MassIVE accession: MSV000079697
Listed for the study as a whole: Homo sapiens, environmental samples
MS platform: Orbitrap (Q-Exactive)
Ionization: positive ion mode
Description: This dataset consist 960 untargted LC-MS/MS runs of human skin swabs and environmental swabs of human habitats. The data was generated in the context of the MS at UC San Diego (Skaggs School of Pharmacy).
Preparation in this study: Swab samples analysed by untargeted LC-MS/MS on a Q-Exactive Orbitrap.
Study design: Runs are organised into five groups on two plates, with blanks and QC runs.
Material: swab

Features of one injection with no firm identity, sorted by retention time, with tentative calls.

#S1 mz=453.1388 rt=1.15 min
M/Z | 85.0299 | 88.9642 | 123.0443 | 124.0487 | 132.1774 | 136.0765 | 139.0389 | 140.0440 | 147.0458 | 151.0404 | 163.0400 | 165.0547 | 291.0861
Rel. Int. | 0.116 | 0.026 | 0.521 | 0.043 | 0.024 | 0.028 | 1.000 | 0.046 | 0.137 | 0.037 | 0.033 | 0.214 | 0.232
ann | - | - | C7H7O2+ | - | - | - | C7H7O3+ | - | - | - | - | C9H9O3+ | C15H15O6+
-> Tentatively Catechin 7-O-glucopyranoside, OCC1OC(Oc2cc(O)c3c(c2)OC(c2ccc(O)c(O)c2)C(O)C3)C(O)C(O)C1O or a related isomer (C21H24O11, [M+H]+). Class: Flavonoids. Confidence 0.50.
Candidates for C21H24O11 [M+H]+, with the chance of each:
Catechin 7-O-glucopyranoside, OCC1OC(Oc2cc(O)c3c(c2)OC(c2ccc(O)c(O)c2)C(O)C3)C(O)C(O)C1O 50%
Catechin-5-O-glucoside, OCC1OC(Oc2cc(O)cc3c2CC(O)C(c2ccc(O)c(O)c2)O3)C(O)C(O)C1O 17%
Catechin 4'-O-glucopyranoside, OCC1OC(Oc2ccc(C3Oc4cc(O)cc(O)c4CC3O)cc2O)C(O)C(O)C1O 7%
Catechin 3'-glucoside, OCC1OC(Oc2cc(C3Oc4cc(O)cc(O)c4CC3O)ccc2O)C(O)C(O)C1O 5%
none of these 21%

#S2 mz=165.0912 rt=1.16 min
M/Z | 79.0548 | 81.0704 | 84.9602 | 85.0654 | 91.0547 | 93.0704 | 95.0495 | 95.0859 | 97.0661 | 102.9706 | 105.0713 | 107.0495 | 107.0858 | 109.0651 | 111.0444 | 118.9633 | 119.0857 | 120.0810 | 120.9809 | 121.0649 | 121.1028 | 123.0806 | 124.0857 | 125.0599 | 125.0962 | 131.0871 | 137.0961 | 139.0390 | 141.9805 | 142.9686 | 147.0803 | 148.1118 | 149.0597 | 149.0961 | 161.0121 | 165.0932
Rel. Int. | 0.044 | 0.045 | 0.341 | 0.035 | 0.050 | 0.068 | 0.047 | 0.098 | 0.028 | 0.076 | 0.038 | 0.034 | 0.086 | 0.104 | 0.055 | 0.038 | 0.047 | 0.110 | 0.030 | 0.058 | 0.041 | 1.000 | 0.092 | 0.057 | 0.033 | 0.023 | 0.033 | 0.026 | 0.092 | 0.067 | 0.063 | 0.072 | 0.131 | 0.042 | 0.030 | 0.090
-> By mass alone: 125.0599 C7H9O2+, 121.0649 C8H9O+, 120.0810 C8H10N+, 111.0444 C6H7O2+, 109.0651 C7H9O+, 107.0858 C8H11+, 95.0859 C7H11+, 93.0704 C7H9+. Formula: undetermined. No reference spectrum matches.

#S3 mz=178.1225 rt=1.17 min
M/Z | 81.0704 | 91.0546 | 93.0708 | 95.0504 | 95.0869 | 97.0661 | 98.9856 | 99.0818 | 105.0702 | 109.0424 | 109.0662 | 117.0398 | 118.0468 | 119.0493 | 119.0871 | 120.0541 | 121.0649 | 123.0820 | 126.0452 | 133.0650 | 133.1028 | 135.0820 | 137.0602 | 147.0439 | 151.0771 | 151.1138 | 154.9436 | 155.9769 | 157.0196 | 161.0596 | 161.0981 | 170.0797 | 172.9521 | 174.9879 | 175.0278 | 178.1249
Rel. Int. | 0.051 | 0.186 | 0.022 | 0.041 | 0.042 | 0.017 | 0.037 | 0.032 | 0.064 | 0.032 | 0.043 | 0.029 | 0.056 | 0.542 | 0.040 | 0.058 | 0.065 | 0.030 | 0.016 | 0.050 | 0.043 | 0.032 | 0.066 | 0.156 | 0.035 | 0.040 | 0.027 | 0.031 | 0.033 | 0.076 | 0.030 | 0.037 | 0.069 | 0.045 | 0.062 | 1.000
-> Losses from the precursor: C3H9N to 119.0493. By mass alone: 121.0649 C8H9O+, 105.0702 C8H9+, 91.0546 C7H7+, 81.0704 C6H9+. Often a marker: 91.0546 (benzyl or tropylium); isomers are possible. Formula candidates: C11H16NO+ (score 0.23, explains 39%). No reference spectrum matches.

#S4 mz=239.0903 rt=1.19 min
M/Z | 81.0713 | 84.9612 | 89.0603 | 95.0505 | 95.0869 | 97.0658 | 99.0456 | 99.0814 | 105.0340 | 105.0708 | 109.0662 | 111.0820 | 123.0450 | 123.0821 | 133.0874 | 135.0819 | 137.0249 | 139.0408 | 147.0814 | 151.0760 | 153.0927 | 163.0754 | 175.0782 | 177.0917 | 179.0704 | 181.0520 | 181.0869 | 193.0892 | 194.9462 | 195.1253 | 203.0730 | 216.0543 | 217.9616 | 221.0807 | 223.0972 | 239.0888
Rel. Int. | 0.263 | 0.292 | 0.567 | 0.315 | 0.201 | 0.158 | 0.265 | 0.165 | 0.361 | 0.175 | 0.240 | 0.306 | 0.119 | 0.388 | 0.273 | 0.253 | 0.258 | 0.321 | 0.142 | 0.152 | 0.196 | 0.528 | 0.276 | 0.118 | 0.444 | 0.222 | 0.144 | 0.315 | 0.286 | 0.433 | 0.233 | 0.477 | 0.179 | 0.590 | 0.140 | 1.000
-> Losses from the precursor: H2O to 221.0807, C2H4O2 to 179.0704. By mass alone: 151.0760 C9H11O2+, 89.0603 C4H9O2+. Often a marker: 89.0603 (polyethylene glycol unit); isomers are possible. Formula candidates: C12H15O5+ (score 0.34, explains 30%). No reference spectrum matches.

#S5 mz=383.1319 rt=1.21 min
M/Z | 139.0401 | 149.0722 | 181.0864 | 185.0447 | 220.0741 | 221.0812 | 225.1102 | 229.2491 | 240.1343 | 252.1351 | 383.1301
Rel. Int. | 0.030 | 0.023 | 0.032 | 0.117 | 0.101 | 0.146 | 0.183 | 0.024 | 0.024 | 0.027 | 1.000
ann | C7H7O3+ | - | C10H13O3+ | C8H9O5+ | - | C12H13O4+ | C10H18NaO4+ | - | - | C14H20O4+• | C16H24NaO9+ precursor
-> Ion formula probably C16H24NaO9+. Confidence 0.57.

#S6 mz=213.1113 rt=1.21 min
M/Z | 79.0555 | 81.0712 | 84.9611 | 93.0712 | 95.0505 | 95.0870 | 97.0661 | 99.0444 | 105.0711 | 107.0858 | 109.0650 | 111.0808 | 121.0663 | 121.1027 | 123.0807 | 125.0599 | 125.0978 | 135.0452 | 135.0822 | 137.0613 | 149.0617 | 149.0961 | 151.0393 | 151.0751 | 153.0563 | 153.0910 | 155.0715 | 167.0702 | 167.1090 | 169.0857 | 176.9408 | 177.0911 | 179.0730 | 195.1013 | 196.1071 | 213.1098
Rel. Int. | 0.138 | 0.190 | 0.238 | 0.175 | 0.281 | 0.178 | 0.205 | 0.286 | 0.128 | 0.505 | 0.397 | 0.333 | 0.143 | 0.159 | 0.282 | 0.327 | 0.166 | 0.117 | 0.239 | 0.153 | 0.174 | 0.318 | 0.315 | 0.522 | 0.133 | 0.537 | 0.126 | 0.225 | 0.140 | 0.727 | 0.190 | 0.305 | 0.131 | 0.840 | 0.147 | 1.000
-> Losses from the precursor: H2O to 195.1013, 2 H2O to 177.0911, C2H4O2 to 153.0910, CH2O2 + H2O to 149.0961. Formula candidates: C11H17O4+ (score 0.87, explains 76%). If C11H17O4+: peaks explained: 195.1013 C11H15O3+, 177.0911 C11H13O2+, 169.0857 C9H13O3+, 167.0702 C9H11O3+, 153.0910 C9H13O2+, 151.0751 C9H11O2+, 151.0393 C8H7O3+, 149.0961 C10H13O+, 125.0599 C7H9O2+, 111.0808 C7H11O+, 109.0650 C7H9O+, 107.0858 C8H11+, 99.0444 C5H7O2+. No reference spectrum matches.

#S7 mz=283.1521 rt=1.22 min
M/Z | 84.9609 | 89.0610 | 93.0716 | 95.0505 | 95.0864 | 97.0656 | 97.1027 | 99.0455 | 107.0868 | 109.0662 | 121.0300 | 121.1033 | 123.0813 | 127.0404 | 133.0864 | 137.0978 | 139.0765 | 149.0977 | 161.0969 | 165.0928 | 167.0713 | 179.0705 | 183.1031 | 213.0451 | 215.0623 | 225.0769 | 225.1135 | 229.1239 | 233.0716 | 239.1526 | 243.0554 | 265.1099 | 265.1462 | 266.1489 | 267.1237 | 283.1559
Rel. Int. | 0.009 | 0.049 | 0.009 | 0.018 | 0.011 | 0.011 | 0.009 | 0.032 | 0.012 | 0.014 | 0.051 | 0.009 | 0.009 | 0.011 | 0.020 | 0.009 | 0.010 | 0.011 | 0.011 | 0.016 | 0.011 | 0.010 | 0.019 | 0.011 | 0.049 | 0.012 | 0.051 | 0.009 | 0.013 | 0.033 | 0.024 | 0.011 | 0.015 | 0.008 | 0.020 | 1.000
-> By mass alone: 133.0864 C6H13O3+, 97.0656 C6H9O+, 95.0864 C7H11+. Often a marker: 133.0864 (polyethylene glycol unit); isomers are possible. Formula: undetermined. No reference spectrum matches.

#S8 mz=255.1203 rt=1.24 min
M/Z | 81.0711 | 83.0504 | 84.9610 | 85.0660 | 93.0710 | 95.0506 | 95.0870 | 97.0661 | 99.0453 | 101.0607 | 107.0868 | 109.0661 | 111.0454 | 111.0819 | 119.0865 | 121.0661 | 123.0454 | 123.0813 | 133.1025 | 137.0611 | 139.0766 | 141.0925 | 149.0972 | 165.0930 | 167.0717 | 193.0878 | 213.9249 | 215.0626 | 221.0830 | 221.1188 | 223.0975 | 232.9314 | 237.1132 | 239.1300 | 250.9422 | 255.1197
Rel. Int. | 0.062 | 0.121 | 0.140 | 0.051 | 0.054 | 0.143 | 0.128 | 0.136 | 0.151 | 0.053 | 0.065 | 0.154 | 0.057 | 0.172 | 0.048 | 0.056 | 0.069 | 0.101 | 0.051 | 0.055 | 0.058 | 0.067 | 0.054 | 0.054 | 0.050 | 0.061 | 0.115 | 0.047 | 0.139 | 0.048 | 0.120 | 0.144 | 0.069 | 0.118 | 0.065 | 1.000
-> Ion formula probably C11H20NaO5+. The call may need more than this one scan.
